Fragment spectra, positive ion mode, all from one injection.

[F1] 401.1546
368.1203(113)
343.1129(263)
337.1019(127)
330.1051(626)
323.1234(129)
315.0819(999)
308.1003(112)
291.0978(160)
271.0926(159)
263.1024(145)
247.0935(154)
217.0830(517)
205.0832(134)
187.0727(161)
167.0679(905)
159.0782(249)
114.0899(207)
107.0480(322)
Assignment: No confident formula. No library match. Observed at 176 s.

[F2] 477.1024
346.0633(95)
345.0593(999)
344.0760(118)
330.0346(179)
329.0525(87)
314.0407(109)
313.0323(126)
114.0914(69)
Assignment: Fragments with one fitting formula: 114.0914 C6H12NO+. No confident formula. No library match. Observed at 180 s.

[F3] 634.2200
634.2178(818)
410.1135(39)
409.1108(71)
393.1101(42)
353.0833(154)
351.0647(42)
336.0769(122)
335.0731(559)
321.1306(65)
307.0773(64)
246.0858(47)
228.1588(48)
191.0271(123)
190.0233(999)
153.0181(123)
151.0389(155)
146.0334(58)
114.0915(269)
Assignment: Ion C29H38NaO14+, likely [M+Na]+ of C29H38O14; structure open. What was isolated is the M+1 isotope of that ion. Estimated probability 0.88. Observed at 181 s.

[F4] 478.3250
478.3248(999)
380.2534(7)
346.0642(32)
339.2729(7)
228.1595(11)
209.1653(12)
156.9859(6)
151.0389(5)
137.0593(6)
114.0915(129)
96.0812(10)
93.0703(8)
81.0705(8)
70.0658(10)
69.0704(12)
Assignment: Fragments with one fitting formula: 114.0915 C6H12NO+, 96.0812 C6H10N+, 93.0703 C7H9+, 81.0705 C6H9+, 70.0658 C4H8N+, 69.0704 C5H9+. No confident formula. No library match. Observed at 184 s.

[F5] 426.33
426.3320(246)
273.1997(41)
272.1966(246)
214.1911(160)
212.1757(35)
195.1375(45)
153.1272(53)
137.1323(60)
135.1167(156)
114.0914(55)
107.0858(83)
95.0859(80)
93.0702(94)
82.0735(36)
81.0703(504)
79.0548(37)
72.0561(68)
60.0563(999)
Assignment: Fragments with one fitting formula: 137.1323 C10H17+, 107.0858 C8H11+, 95.0859 C7H11+, 93.0702 C7H9+, 81.0703 C6H9+. No confident formula. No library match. Observed at 186 s.

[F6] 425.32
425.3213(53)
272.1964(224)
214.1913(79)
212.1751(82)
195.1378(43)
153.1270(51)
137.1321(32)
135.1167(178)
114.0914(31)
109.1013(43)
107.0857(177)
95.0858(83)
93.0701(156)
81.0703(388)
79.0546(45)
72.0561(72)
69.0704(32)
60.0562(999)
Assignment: Ion C23H42N3O4+, likely [M+H]+ of C23H41N3O4; structure open. Class: Prenol lipids. What was isolated is the M+1 isotope of that ion. Estimated probability 0.73. Observed at 187 s.

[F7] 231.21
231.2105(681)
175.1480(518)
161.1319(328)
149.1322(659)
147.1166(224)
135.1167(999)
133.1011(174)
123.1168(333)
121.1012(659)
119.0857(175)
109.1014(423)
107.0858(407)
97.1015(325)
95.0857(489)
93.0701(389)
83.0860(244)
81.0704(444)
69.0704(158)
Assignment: Fragments with one fitting formula: 161.1319 C12H17+, 149.1322 C11H17+, 147.1166 C11H15+, 119.0857 C9H11+, 109.1014 C8H13+, 107.0858 C8H11+, 97.1015 C7H13+, 95.0857 C7H11+, 93.0701 C7H9+, 83.0860 C6H11+, 81.0704 C6H9+, 69.0704 C5H9+. No confident formula. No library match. Observed at 229 s.

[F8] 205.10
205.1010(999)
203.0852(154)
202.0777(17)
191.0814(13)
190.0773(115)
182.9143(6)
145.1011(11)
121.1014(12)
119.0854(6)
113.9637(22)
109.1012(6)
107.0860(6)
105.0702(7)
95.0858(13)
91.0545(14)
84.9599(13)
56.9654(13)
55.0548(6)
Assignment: Fragments with one fitting formula: 95.0858 C7H11+, 91.0545 C7H7+. No confident formula. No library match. Observed at 234 s.

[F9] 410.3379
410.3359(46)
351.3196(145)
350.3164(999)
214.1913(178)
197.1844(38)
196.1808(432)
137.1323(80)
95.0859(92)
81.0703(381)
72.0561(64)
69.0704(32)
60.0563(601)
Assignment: Fragments with one fitting formula: 137.1323 C10H17+, 95.0859 C7H11+, 81.0703 C6H9+. No confident formula. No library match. Observed at 239 s.

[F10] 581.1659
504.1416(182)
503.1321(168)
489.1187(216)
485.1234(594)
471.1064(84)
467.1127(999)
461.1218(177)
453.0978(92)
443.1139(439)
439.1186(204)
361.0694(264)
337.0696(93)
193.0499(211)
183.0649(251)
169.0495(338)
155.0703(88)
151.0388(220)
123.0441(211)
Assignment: No confident formula. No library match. Observed at 240 s.

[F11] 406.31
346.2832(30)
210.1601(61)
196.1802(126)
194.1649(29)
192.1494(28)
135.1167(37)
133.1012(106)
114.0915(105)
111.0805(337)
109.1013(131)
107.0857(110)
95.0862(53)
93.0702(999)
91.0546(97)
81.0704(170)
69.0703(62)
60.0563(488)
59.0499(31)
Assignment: Fragments with one fitting formula: 114.0915 C6H12NO+, 109.1013 C8H13+, 107.0857 C8H11+, 95.0862 C7H11+, 93.0702 C7H9+, 91.0546 C7H7+, 81.0704 C6H9+, 69.0703 C5H9+. No confident formula. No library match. Observed at 240 s.

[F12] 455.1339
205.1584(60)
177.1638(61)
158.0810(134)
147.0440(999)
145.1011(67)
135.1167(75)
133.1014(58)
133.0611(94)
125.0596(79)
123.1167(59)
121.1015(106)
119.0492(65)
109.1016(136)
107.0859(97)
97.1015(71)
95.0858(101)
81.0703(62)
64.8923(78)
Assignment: Fragments with one fitting formula: 145.1011 C11H13+, 109.1016 C8H13+, 107.0859 C8H11+, 97.1015 C7H13+, 95.0858 C7H11+, 81.0703 C6H9+. No confident formula. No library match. Observed at 243 s.

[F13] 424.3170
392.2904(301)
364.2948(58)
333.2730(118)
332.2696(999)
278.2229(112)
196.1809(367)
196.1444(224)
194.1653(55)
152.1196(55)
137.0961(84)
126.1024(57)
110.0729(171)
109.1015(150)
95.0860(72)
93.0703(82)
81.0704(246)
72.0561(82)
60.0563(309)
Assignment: Fragments with one fitting formula: 126.1024 C6H12N3+, 109.1015 C8H13+, 95.0860 C7H11+, 93.0703 C7H9+, 81.0704 C6H9+. No confident formula. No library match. Observed at 244 s.

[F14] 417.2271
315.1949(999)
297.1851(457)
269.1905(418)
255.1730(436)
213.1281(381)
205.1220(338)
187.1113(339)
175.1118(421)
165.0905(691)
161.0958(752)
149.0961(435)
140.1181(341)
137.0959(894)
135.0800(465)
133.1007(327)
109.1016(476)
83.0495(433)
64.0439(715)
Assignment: Fragments with one fitting formula: 140.1181 C7H14N3+, 109.1016 C8H13+, 83.0495 C5H7O+. No confident formula. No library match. Observed at 250 s.

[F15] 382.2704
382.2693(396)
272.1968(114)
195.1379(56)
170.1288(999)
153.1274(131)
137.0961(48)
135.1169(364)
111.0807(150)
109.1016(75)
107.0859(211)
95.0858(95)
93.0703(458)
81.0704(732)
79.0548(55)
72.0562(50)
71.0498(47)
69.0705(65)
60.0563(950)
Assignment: Fragments with one fitting formula: 170.1288 C8H16N3O+, 111.0807 C7H11O+, 109.1016 C8H13+, 107.0859 C8H11+, 95.0858 C7H11+, 93.0703 C7H9+, 81.0704 C6H9+, 79.0548 C6H7+, 69.0705 C5H9+. No confident formula. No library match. Observed at 252 s.

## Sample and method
Organism or sample type: Euphorbiaceae
MS platform: Q-Exactive Plus
Preparation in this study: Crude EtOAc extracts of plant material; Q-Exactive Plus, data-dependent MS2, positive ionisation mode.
This injection: method: Q-Exactive Plus, ddMS2, positive mode; extract: ethyl acetate; setting: New Caledonia; material: plant crude extract
Data set: New Caledonian Euphorbiaceae part1
Repository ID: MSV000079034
